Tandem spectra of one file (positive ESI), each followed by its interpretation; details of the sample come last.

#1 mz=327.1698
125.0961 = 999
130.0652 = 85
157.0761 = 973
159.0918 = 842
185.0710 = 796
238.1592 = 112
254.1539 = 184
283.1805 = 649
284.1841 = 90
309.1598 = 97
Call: Likely formula C19H22N2O3 ([M+H]+, ion C19H23N2O3+). Estimated probability 0.87. Retention time: 337 s.
Annotated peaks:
125.0961 = C8H13O+
130.0652 = C9H8N+
157.0761 = C10H9N2+
159.0918 = C10H11N2+
185.0710 = C11H9N2O+
238.1592 = C17H20N+ loss of C2H3NO3
254.1539 = C17H20NO+ loss of C2H3NO2
283.1805 = C18H23N2O+ loss of CO2
309.1598 = C19H21N2O2+ loss of H2O

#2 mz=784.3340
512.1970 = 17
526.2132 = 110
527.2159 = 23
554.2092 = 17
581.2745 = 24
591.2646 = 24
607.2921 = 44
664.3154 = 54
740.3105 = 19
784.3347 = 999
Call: Unassigned. Retention time: 358 s.

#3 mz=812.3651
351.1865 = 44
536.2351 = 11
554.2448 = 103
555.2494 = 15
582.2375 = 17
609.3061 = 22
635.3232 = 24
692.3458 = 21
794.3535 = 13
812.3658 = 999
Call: Neutral losses: H2O to 794.3535. Retention time: 369 s.

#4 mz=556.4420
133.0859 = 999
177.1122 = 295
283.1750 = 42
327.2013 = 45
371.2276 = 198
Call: Tentatively Octaethylene glycol monododecyl ether, CCCCCCCCCCCCOCCOCCOCCOCCOCCOCCOCCOCCO or a related isomer (C28H58O9, [M+NH4]+). Likely class: Organooxygen compounds. Estimated probability 0.68. Retention time: 466 s.
Possible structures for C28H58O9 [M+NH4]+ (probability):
Octaethylene glycol monododecyl ether, CCCCCCCCCCCCOCCOCCOCCOCCOCCOCCOCCOCCO (68%)
other (32%)
Annotated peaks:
133.0859 = C6H13O3+
177.1122 = C8H17O4+
283.1750 = C12H27O7+
327.2013 = C14H31O8+
371.2276 = C16H35O9+

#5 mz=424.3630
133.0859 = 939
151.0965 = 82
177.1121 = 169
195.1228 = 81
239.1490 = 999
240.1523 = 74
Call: [M+NH4]+ of C22H46O6; probably Laureth-5, CCCCCCCCCCCCOCCOCCOCCOCCOCCO or a near isomer. Likely class: Organooxygen compounds. Estimated probability 0.79. Retention time: 468 s.
Possible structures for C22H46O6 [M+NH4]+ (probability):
Laureth-5, CCCCCCCCCCCCOCCOCCOCCOCCOCCO (44%)
CCCCCCCCCCC(C)OCCOCCOCCOCCOCCO (17%)
CCCCCCCCCC(CC)OCCOCCOCCOCCOCCO (4%)
CCCCCCCC(CCCC)OCCOCCOCCOCCOCCO (3%)
other (32%)
Annotated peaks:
151.0965 = C6H15O4+
195.1228 = C8H19O5+
239.1490 = C10H23O6+

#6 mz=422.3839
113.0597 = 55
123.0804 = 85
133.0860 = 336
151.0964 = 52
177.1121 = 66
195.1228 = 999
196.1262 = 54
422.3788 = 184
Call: Likely formula C23H48O5 ([M+NH4]+, ion C23H52NO5+). Estimated probability 0.84. Retention time: 484 s.
Possible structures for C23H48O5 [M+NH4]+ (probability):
2-[2-[2-(2-pentadecoxyethoxy)ethoxy]ethoxy]ethanol, CCCCCCCCCCCCCCCOCCOCCOCCOCCO (48%)
other (52%)
Annotated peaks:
113.0597 = C6H9O2+
123.0804 = C8H11O+
151.0964 = C6H15O4+
195.1228 = C8H19O5+

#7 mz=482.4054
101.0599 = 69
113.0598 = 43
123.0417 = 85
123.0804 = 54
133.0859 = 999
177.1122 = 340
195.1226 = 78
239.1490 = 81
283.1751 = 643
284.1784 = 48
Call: Likely formula C25H52O7 ([M+NH4]+, ion C25H56NO7+). Likely class: Organooxygen compounds. Estimated probability 0.88. Retention time: 486 s.
Possible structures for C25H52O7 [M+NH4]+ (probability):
CCCCCCCCCCCCCOCCOCCOCCOCCOCCOCCO (24%)
CCCCCCCCCCCC(C)OCCOCCOCCOCCOCCOCCO (in silico) (8%)
other (68%)
Annotated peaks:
101.0599 = C5H9O2+
113.0598 = C6H9O2+
123.0804 = C8H11O+
195.1226 = C8H19O5+
239.1490 = C10H23O6+
283.1751 = C12H27O7+

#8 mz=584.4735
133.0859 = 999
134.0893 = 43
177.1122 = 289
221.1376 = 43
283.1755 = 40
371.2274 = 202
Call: Tentative composition C30H66NO9+. Likely class: Organooxygen compounds. Estimated probability 0.66. Retention time: 494 s.
Possible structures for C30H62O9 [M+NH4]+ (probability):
CCCCCCCCCCCCCCOCCOCCOCCOCCOCCOCCOCCOCCO (47%)
other (53%)
Annotated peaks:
133.0859 = C6H13O3+
177.1122 = C8H17O4+
221.1376 = C10H21O5+
283.1755 = C12H27O7+
371.2274 = C16H35O9+

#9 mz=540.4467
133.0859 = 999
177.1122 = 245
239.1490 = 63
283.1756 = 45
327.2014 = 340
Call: Tentatively CCCCCCCCCCCCCCOCCOCCOCCOCCOCCOCCOCCO or a related isomer (C28H58O8, [M+NH4]+). Likely class: Organooxygen compounds. Estimated probability 0.51. Retention time: 494 s.
Possible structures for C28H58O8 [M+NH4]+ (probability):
CCCCCCCCCCCCCCOCCOCCOCCOCCOCCOCCOCCO (51%)
CCCCCCCCCCCCC(C)OCCOCCOCCOCCOCCOCCOCCO (in silico) (3%)
other (46%)
Annotated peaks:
239.1490 = C10H23O6+
283.1756 = C12H27O7+
327.2014 = C14H31O8+

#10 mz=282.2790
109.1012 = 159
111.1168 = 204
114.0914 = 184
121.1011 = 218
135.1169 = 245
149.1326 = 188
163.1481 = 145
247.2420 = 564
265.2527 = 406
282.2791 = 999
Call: A weak lead: FA 18:1 amide, C18H35NO, [M+H]+. Estimated probability 0.52. Retention time: 494 s.
Annotated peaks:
109.1012 = C8H13+
111.1168 = C8H15+
114.0914 = C6H12NO+
121.1011 = C9H13+
135.1169 = C10H15+
149.1326 = C11H17+
247.2420 = C18H31+ loss of H2O + NH3
265.2527 = C18H33O+ loss of NH3
282.2791 = precursor

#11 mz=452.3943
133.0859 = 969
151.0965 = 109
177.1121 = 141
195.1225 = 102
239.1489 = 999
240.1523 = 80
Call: Likely formula C24H50O6 ([M+NH4]+, ion C24H54NO6+). Likely class: Organooxygen compounds. Estimated probability 0.75. Retention time: 496 s.
Possible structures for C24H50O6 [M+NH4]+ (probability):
CCCCCCCCCCCCCCOCCOCCOCCOCCOCCO (30%)
CCCCCCCCCCCCC(C)OCCOCCOCCOCCOCCO (in silico) (5%)
other (65%)
Annotated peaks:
151.0965 = C6H15O4+
195.1225 = C8H19O5+
239.1489 = C10H23O6+

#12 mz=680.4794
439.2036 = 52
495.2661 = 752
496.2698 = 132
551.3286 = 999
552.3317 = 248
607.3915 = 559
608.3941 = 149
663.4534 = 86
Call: Likely Tris(2,4-di-tert-butylphenyl)phosphate, CC(C)(C)c1ccc(OP(=O)(Oc2ccc(C(C)(C)C)cc2C(C)(C)C)Oc2ccc(C(C)(C)C)cc2C(C)(C)C)c(C(C)(C)C)c1 (C42H63O4P, [M+NH4]+). Likely class: Organic phosphoric acids and derivatives. Estimated probability 0.79. Retention time: 510 s.
Possible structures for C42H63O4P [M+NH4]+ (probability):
Tris(2,4-di-tert-butylphenyl)phosphate, CC(C)(C)c1ccc(OP(=O)(Oc2ccc(C(C)(C)C)cc2C(C)(C)C)Oc2ccc(C(C)(C)C)cc2C(C)(C)C)c(C(C)(C)C)c1 (79%)
other (21%)
Annotated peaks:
439.2036 = C26H32O4P+
495.2661 = C30H40O4P+
551.3286 = C34H48O4P+
607.3915 = C38H56O4P+ loss of C4H11N
663.4534 = C42H64O4P+ loss of NH3

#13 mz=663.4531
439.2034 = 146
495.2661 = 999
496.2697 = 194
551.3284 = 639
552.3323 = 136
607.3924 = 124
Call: Likely Tris(2,4-di-tert-butylphenyl)phosphate, CC(C)(C)c1ccc(OP(=O)(Oc2ccc(C(C)(C)C)cc2C(C)(C)C)Oc2ccc(C(C)(C)C)cc2C(C)(C)C)c(C(C)(C)C)c1 (C42H63O4P, [M+H]+). Likely class: Organic phosphoric acids and derivatives. Estimated probability 0.83. Retention time: 634 s.
Possible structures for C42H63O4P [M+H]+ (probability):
Tris(2,4-di-tert-butylphenyl)phosphate, CC(C)(C)c1ccc(OP(=O)(Oc2ccc(C(C)(C)C)cc2C(C)(C)C)Oc2ccc(C(C)(C)C)cc2C(C)(C)C)c(C(C)(C)C)c1 (83%)
other (17%)
Annotated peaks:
439.2034 = C26H32O4P+
495.2661 = C30H40O4P+
551.3284 = C34H48O4P+
607.3924 = C38H56O4P+ loss of C4H8

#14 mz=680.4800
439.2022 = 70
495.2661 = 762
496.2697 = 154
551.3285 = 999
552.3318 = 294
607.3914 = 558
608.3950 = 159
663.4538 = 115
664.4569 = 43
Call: Likely Tris(2,4-di-tert-butylphenyl)phosphate, CC(C)(C)c1ccc(OP(=O)(Oc2ccc(C(C)(C)C)cc2C(C)(C)C)Oc2ccc(C(C)(C)C)cc2C(C)(C)C)c(C(C)(C)C)c1 (C42H63O4P, [M+NH4]+). Likely class: Organic phosphoric acids and derivatives. Estimated probability 0.80. Retention time: 636 s.
Possible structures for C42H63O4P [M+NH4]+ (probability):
Tris(2,4-di-tert-butylphenyl)phosphate, CC(C)(C)c1ccc(OP(=O)(Oc2ccc(C(C)(C)C)cc2C(C)(C)C)Oc2ccc(C(C)(C)C)cc2C(C)(C)C)c(C(C)(C)C)c1 (80%)
other (20%)
Annotated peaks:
439.2022 = C26H32O4P+
495.2661 = C30H40O4P+
551.3285 = C34H48O4P+
607.3914 = C38H56O4P+ loss of C4H11N
663.4538 = C42H64O4P+ loss of NH3

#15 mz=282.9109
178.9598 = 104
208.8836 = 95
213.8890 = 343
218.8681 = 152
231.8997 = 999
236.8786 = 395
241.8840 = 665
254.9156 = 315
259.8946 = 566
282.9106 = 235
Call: Reads as inorganic or metal-containing ion. Estimated probability 0.80. Retention time: 656 s.

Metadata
Organism or sample type: Mycolicibacterium sp. BK598
Mass spectrometer: Q Exactive
Method: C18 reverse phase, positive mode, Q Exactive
Material: culture supernatant
Medium: R2A
Extract: methanol-water (1:1)
Strain: Mycolicibacterium sp. BK598
Study: Populus trees 153 microbial isolates
